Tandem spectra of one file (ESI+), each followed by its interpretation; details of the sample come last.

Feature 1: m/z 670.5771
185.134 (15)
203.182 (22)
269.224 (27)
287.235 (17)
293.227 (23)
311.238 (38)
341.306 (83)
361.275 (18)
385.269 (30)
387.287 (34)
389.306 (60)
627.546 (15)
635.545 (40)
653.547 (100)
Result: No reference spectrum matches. No formula scored well. Losses from the precursor: H2O + NH3 to 635.545. It comes off at 8.1 min.

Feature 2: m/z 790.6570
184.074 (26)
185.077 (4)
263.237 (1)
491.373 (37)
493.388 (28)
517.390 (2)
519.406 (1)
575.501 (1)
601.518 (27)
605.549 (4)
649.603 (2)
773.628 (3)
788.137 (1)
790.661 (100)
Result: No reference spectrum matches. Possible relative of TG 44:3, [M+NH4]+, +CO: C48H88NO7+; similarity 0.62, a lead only. No formula scored well. It comes off at 8.3 min.

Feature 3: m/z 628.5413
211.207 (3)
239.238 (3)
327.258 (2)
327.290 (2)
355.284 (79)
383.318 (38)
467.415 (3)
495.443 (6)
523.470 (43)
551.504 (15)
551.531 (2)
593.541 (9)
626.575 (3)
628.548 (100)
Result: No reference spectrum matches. Formula candidates: C37H75NO4P+ (score 0.13, explains 87%). It comes off at 8.4 min.

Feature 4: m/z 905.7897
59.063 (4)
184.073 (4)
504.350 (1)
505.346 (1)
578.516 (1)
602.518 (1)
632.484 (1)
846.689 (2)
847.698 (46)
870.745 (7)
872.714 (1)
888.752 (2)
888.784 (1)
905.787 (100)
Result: Tentative composition C55H105N2O7+. This ion alone may not settle the call. It comes off at 9.2 min.

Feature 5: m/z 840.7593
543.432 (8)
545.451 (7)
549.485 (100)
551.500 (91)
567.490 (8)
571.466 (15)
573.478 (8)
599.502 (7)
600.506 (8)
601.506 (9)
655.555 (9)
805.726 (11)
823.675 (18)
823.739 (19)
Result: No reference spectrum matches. No formula scored well. Losses from the precursor: NH3 to 823.739, H2O + NH3 to 805.726. It comes off at 9.4 min.

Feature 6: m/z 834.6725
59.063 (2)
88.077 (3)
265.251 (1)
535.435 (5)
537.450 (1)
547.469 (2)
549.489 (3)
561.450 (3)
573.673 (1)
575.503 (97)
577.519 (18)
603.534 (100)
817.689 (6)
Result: Tentative composition C48H93NNaO8+. This ion alone may not settle the call. It comes off at 9.6 min.

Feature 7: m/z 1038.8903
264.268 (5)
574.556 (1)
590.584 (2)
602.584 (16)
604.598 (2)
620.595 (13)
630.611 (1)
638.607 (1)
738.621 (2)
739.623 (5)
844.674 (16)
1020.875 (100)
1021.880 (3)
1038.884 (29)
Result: C62H120NO10+; most likely C62H119NO10 as [M+H]+. No structure assigned. It comes off at 9.8 min.
Assigned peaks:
- m/z 264.268 C18H34N+
- m/z 620.595 C40H78NO3+
- m/z 1020.875 C62H118NO9+ (H2O lost)
- m/z 1038.884 precursor
Candidates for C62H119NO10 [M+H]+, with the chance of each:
- CCCCCCCCCCCCCC=CC(O)C(COC1OC(CO)C(O)C(O)C1OC(=O)CCCCCCCCCCCCCCC)NC(=O)C(O)CCCCCCCCCCCCCCCCCCCC 30%
- CCCCCCCCCCCC=CC(O)C(COC1OC(CO)C(O)C(O)C1OC(=O)CCCCCCCCCCCCCCC)NC(=O)C(O)CCCCCCCCCCCCCCCCCCCCCC 6%
- other 64%

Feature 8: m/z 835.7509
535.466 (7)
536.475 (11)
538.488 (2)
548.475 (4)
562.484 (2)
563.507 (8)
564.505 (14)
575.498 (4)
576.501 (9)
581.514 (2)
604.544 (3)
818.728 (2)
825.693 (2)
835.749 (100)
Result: Tentative composition C52H100NO6+. The selected precursor is its M+1 isotope peak. It comes off at 10.2 min.

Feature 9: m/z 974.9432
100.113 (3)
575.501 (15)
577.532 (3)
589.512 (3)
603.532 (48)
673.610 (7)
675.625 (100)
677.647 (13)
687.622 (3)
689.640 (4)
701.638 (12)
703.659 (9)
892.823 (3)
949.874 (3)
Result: Tentative composition C63H124NO5+. It comes off at 11.6 min.
Assigned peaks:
- m/z 675.625 C44H83O4+
- m/z 677.647 C44H85O4+
- m/z 703.659 C46H87O4+

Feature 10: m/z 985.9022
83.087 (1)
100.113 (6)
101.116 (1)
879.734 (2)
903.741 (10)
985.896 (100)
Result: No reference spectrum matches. No formula scored well. Small ions: 100.113 C6H14N+, 83.087 C6H11+. It comes off at 13.1 min.

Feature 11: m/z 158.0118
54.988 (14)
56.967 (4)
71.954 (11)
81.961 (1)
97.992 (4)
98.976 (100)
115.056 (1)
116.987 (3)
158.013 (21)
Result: Reads as inorganic or metal-containing ion. It comes off at 14.7 min.

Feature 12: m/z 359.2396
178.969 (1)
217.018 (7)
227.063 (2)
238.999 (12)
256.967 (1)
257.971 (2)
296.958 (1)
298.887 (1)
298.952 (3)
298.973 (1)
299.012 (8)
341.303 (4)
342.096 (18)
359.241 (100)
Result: Tentative composition C17H36NaO6+. This ion alone may not settle the call. It comes off at 17.3 min.

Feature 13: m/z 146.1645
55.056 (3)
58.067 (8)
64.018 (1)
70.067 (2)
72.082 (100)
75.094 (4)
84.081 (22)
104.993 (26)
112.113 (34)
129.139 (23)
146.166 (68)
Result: Tentative composition C7H20N3+. The call may need more than this one scan. Much of the strong signal is not assigned to this ion. It comes off at 17.8 min.

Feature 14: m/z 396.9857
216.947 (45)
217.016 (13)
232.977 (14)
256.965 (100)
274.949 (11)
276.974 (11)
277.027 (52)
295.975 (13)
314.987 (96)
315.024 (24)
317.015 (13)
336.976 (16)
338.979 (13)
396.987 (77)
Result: Reads as inorganic or metal-containing ion. This scan alone may not settle the call. It comes off at 17.8 min.

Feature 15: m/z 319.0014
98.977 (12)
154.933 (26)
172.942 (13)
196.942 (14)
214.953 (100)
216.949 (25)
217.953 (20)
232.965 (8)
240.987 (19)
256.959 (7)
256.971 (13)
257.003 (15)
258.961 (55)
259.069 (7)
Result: Reads as inorganic or metal-containing ion. It comes off at 18.7 min.

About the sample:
Species: Mus musculus
Run details: treatment: high-fat diet (54% kcal lard); method: QTOF positive mode; strain: BTBR; time: 36 weeks of age; genotype: ob/+ heterozygote; material: sciatic nerve
Data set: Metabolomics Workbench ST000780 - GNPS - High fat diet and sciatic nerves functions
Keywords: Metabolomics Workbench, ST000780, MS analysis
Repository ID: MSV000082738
